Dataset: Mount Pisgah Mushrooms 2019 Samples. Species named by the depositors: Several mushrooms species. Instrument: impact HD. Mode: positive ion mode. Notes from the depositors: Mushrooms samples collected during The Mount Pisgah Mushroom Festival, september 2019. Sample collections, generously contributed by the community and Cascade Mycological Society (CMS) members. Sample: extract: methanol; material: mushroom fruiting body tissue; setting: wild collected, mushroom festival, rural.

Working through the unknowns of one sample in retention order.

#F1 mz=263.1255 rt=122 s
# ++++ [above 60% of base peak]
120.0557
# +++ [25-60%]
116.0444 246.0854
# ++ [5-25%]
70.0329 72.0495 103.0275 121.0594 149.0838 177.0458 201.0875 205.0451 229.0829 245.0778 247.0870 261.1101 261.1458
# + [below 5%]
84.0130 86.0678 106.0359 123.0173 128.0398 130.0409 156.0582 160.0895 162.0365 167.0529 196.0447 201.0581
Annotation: No annotation.

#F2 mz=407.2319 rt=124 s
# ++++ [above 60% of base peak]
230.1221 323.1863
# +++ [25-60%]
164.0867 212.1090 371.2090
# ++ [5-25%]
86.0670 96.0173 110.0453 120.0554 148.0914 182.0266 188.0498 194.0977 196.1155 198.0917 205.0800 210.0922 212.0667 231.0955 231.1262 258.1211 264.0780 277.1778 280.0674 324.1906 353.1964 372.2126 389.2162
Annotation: Losses from the precursor: 2 H2O to 371.2090. Fragments with one fitting formula: 120.0554 C6H6N3+.

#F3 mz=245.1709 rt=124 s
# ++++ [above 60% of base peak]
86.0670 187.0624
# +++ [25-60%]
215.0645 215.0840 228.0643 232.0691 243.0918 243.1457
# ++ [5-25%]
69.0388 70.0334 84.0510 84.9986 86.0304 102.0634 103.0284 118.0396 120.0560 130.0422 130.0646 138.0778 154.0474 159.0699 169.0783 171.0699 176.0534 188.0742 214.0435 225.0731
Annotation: Unassigned.

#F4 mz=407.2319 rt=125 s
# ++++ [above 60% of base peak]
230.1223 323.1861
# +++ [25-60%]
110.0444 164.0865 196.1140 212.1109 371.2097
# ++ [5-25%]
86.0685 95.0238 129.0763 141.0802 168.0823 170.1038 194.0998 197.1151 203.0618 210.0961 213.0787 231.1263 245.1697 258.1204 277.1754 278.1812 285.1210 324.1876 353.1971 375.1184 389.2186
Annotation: Losses from the precursor: 2 H2O to 371.2097. Fragments with one fitting formula: 95.0238 C4H3N2O+.

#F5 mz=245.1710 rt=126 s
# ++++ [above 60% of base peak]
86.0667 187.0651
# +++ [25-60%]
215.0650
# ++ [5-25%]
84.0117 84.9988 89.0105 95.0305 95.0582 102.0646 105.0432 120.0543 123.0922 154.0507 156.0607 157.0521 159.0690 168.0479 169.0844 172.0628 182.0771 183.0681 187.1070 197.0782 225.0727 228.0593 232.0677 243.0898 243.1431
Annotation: Unassigned.

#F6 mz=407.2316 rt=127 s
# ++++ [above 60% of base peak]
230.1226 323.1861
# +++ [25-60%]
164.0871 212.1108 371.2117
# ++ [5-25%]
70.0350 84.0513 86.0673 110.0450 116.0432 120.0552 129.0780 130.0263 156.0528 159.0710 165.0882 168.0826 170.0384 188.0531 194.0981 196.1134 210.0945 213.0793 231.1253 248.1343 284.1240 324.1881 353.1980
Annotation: Losses from the precursor: 3 H2O to 353.1980. Fragments with one fitting formula: 120.0552 C6H6N3+.

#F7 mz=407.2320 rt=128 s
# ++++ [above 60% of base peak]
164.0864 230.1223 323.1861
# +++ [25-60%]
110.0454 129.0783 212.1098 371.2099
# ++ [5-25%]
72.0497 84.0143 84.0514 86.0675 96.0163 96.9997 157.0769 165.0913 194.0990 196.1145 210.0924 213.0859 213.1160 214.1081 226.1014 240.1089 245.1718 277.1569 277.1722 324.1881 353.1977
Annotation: Losses from the precursor: 2 H2O to 371.2099.

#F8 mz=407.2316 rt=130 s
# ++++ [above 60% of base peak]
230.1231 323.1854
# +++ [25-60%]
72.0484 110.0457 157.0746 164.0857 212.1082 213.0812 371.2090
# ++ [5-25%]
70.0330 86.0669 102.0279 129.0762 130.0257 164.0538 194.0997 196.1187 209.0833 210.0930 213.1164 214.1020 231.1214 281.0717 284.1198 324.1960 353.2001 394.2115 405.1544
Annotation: Losses from the precursor: 2 H2O to 371.2090, 3 H2O to 353.2001.

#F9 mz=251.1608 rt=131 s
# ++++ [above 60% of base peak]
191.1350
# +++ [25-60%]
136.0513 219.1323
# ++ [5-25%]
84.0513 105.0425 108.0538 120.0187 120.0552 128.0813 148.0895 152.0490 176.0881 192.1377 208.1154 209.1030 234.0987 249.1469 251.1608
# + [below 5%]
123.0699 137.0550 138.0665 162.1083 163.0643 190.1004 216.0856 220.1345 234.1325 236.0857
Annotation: Fragments with one fitting formula: 128.0813 C5H10N3O+, 120.0552 C6H6N3+.

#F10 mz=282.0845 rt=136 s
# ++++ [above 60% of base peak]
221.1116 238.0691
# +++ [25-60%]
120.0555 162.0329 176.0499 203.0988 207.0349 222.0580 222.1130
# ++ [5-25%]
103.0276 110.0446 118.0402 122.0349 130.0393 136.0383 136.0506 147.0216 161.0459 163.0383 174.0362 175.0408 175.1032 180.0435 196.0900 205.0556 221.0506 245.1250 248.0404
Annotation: Fragments with one fitting formula: 130.0393 C7H4N3+, 120.0555 C6H6N3+.

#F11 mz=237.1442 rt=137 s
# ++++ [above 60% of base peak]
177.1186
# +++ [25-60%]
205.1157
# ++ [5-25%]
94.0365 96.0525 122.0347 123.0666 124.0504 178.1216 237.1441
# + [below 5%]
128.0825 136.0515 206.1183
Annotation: Fragments with one fitting formula: 124.0504 C5H6N3O+, 122.0347 C5H4N3O+.

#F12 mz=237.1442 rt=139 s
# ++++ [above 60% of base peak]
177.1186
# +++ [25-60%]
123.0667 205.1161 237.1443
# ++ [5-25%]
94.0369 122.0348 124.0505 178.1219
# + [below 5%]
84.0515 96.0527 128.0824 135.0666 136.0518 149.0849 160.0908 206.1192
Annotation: Fragments with one fitting formula: 124.0505 C5H6N3O+, 122.0348 C5H4N3O+.

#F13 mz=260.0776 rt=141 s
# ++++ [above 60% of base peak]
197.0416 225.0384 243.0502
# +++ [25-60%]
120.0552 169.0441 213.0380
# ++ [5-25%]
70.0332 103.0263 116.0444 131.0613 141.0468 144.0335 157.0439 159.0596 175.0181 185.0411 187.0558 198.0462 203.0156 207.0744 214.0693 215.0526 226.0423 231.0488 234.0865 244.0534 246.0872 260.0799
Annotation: Losses from the precursor: NH3 to 243.0502. Fragments with one fitting formula: 120.0552 C6H6N3+.

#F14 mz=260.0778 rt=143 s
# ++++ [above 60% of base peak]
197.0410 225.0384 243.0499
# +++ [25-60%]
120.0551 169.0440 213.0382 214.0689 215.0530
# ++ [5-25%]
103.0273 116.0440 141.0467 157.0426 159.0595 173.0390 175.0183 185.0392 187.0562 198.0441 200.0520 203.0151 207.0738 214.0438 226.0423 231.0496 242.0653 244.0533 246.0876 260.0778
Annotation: Losses from the precursor: NH3 to 243.0499. Fragments with one fitting formula: 120.0551 C6H6N3+.

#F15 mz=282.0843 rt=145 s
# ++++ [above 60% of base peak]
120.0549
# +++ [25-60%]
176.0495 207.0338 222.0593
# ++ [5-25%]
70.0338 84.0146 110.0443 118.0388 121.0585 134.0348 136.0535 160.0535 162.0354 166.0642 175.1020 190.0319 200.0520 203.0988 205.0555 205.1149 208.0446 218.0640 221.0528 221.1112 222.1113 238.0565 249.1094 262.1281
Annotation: Fragments with one fitting formula: 120.0549 C6H6N3+.

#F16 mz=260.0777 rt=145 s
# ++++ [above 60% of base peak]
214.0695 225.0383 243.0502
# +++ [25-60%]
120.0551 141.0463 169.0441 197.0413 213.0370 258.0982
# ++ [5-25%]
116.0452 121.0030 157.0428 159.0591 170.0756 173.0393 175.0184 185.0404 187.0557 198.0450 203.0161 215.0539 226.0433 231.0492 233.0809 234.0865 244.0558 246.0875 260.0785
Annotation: Losses from the precursor: NH3 to 243.0502. Fragments with one fitting formula: 120.0551 C6H6N3+.

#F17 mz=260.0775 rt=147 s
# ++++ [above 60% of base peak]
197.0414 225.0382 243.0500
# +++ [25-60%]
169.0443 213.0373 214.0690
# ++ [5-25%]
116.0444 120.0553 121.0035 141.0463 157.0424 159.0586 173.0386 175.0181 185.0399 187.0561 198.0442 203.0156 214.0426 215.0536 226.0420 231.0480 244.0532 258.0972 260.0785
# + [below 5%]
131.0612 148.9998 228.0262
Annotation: Losses from the precursor: NH3 to 243.0500. Fragments with one fitting formula: 120.0553 C6H6N3+.

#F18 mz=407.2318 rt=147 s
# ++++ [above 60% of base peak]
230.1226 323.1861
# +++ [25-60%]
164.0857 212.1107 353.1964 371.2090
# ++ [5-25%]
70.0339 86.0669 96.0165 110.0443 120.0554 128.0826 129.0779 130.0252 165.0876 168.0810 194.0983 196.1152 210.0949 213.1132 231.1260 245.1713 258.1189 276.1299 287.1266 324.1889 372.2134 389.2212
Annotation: Losses from the precursor: 2 H2O to 371.2090. Fragments with one fitting formula: 120.0554 C6H6N3+.

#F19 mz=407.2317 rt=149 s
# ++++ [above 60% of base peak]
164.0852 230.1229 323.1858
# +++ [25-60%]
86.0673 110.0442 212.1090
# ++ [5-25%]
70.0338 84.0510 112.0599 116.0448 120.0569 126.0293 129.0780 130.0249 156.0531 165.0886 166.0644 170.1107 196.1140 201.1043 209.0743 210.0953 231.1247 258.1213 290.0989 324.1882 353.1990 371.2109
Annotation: Losses from the precursor: 2 H2O to 371.2109, 3 H2O to 353.1990.
